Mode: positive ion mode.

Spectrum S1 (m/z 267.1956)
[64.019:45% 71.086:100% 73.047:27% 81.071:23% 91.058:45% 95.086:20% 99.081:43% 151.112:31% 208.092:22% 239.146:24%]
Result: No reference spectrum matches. Formula: undetermined. Fragments with one fitting formula: 99.081 C6H11O+, 95.086 C7H11+, 81.071 C6H9+, 71.086 C5H11+, 64.019 C4H2N+. Eluted at 5.2 min.

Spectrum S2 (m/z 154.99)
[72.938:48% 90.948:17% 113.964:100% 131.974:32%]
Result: Likely inorganic or metal-containing ion. Eluted at 5.2 min.

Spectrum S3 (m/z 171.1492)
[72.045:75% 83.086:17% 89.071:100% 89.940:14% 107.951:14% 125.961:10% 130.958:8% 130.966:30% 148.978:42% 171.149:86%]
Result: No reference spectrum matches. Formula: undetermined. Fragments with one fitting formula: 89.071 C3H9N2O+, 83.086 C6H11+, 72.045 C3H6NO+. Eluted at 5.3 min.

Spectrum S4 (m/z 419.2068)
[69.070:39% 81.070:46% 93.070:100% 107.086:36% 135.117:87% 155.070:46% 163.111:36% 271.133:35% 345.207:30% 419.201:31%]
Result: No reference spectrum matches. Formula: undetermined. Fragments with one fitting formula: 135.117 C10H15+, 107.086 C8H11+, 93.070 C7H9+, 81.070 C6H9+, 69.070 C5H9+. Eluted at 5.3 min.

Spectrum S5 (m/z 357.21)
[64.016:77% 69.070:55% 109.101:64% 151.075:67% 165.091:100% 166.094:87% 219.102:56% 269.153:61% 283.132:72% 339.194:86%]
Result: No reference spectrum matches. Formula: undetermined. Fragments with one fitting formula: 109.101 C8H13+, 69.070 C5H9+. Eluted at 5.3 min.

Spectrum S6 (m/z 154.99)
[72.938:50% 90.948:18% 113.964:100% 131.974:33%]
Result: Likely inorganic or metal-containing ion. Eluted at 5.3 min.

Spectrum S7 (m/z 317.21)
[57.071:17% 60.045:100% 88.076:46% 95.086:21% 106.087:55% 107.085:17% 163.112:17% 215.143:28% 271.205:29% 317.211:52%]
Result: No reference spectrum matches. Formula: undetermined. Fragments with one fitting formula: 107.085 C8H11+, 106.087 C4H12NO2+, 95.086 C7H11+, 88.076 C4H10NO+, 60.045 C2H6NO+, 57.071 C4H9+. Eluted at 5.3 min.

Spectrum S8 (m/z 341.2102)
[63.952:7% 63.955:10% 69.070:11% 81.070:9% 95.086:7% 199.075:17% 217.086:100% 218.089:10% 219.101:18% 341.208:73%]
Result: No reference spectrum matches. Formula: undetermined. Fragments with one fitting formula: 95.086 C7H11+, 81.070 C6H9+, 69.070 C5H9+. Eluted at 5.3 min.

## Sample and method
Organism: Euphorbiaceae
Mass spectrometer: Q-Exactive Plus
Study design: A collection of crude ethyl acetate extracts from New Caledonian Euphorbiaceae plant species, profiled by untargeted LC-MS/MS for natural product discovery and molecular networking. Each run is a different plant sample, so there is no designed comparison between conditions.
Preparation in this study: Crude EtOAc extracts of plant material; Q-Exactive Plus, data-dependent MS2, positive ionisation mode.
Material: plant crude extract
Setting: New Caledonia
Extract: ethyl acetate
Method: Q-Exactive Plus, ddMS2, positive mode
Project: New Caledonian Euphorbiaceae part1
